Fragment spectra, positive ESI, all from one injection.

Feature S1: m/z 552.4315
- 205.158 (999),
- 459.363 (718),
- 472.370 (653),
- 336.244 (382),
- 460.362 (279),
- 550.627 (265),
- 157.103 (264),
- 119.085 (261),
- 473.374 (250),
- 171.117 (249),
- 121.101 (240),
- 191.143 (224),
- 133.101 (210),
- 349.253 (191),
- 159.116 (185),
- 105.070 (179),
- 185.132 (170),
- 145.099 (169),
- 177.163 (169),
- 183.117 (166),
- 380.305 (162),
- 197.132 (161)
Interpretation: By mass alone: 171.117 C13H15+, 133.101 C10H13+, 121.101 C9H13+, 119.085 C9H11+, 105.070 C8H9+. Observed at 728 s.

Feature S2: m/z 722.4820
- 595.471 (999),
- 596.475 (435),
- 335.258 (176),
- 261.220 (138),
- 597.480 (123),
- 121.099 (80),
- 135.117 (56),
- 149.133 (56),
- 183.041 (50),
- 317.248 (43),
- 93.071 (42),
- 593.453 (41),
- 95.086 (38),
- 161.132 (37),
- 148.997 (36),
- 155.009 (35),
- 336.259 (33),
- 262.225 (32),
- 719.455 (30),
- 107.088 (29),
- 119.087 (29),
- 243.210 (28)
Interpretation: Likely formula C39H71O8P ([M+Na]+, ion C39H71NaO8P+). What was isolated is the M+1 isotope of that ion. Observed at 725 s.

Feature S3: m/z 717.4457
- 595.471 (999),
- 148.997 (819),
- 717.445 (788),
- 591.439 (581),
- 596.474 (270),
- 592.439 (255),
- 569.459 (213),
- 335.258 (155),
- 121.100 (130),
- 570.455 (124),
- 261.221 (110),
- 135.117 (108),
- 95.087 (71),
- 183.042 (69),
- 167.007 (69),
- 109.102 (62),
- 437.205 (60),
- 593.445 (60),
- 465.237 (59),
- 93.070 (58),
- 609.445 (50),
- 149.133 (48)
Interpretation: Likely formula C39H67O8P ([M+Na]+, ion C39H67NaO8P+). This scan alone may not settle the call. Observed at 725 s.
Ranked candidates for C39H67O8P [M+Na]+: 0.14 CCC=CCC=CCC=CCCCCCCCC(=O)OC(COC(=O)CCCCCCCC=CCC=CCCC)COP(=O)(O)OCC | 0.07 CCC=CCC=CCC=CCCCCCC(=O)OC(COC(=O)CCCCCCCC=CCC=CCCCCC)COP(=O)(O)OCC | 0.05 CCC=CCC=CCC=CCC=CCCCCCCC(=O)OC(COC(=O)CCCCCCCC=CCCCC)COP(=O)(O)OCC | 0.74 none of these
Peaks: 93.070: C7H9+ | 109.102: C8H13+ | 135.117: C10H15+ | 148.997: C2H7NaO4P+ | 149.133: C11H17+ | 167.007: C2H9NaO5P+ | 261.221: C18H29O+ | 335.258: C21H35O3+ | 437.205: C21H35NaO6P+ | 569.459: C37H61O4+ | 595.471: C37H64NaO4+ | 717.445: C39H67NaO8P+ precursor

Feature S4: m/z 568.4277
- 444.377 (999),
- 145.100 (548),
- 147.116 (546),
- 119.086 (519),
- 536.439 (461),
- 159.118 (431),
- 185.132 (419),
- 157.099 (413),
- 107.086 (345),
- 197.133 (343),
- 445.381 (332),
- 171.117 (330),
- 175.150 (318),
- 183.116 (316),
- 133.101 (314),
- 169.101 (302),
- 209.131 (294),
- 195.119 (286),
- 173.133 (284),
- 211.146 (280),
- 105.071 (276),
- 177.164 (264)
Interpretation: By mass alone: 173.133 C13H17+, 171.117 C13H15+, 169.101 C13H13+, 147.116 C11H15+, 145.100 C11H13+, 133.101 C10H13+, 119.086 C9H11+, 107.086 C8H11+. Observed at 705 s.

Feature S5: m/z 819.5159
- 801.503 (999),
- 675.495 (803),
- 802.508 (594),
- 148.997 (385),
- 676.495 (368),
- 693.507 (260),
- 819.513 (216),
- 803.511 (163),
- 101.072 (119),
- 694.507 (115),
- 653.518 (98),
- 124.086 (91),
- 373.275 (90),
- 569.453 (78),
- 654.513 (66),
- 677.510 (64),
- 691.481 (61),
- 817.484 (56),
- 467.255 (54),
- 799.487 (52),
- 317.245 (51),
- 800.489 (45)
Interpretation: Mass differences fit H2O to 801.503. By mass alone: 101.072 C4H9N2O+. Observed at 723 s.

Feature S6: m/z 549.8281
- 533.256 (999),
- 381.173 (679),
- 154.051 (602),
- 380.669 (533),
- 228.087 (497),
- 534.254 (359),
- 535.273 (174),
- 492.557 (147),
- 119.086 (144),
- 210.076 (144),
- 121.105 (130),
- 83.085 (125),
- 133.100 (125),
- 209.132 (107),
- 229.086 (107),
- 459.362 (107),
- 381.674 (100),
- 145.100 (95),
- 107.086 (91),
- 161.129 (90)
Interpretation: By mass alone: 119.086 C9H11+, 107.086 C8H11+, 83.085 C6H11+. Observed at 716 s.

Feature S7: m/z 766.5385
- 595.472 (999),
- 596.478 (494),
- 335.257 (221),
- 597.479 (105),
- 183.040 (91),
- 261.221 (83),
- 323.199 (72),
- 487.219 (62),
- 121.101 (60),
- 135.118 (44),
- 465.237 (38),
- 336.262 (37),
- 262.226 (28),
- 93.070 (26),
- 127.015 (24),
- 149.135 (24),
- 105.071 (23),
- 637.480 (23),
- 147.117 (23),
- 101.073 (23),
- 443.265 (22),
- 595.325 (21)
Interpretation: Likely the lipid PE 38:5 (C43H76NO8P, [M+H]+). Observed at 731 s.
Peaks: 121.101: C9H13+ | 261.221: C18H29O+ | 335.257: C21H35O3+

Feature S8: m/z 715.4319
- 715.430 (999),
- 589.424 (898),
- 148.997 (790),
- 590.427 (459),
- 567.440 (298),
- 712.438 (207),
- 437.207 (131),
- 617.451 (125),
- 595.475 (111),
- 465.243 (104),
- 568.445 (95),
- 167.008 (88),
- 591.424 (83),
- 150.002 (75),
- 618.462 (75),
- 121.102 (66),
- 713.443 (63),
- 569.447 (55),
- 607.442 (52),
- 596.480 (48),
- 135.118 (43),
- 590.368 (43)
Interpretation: Likely formula C39H65O8P ([M+Na]+, ion C39H65NaO8P+). Observed at 686 s.
Ranked candidates for C39H65O8P [M+Na]+: 0.30 CCC=CCC=CCC=CCCCCCCCC(=O)OC(COC(=O)CCCCCC=CCC=CCC=CCC)COP(=O)(O)OCC | 0.07 CCC=CCC=CCC=CCC=CCC=CCCCC(=O)OC(COC(=O)CCCCCCCC=CCCCC)COP(=O)(O)OCC | 0.05 CCC=CCC=CCC=CCCCCCCCC(=O)OCC(COP(=O)(O)OCC)OC(=O)CCCCCC=CCC=CCC=CCC (in silico) | 0.04 CCC=CCC=CCC=CCC=CCC=CCC=CCCC(=O)OC(COC(=O)CCCCCCCCCCC)COP(=O)(O)OCC | 0.54 none of these
Peaks: 121.102: C9H13+ | 148.997: C2H7NaO4P+ | 167.008: C2H9NaO5P+ | 617.451: C39H62NaO4+ | 715.430: C39H65NaO8P+ precursor

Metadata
Source given for the study: food metagenome
Mass spectrometer: maXis
Preparation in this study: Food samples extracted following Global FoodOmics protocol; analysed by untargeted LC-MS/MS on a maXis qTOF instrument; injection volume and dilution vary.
Method: dilution 1x
Material: Cut N Clean Greens Kale
Project: GFOP - subsets - Qemistree
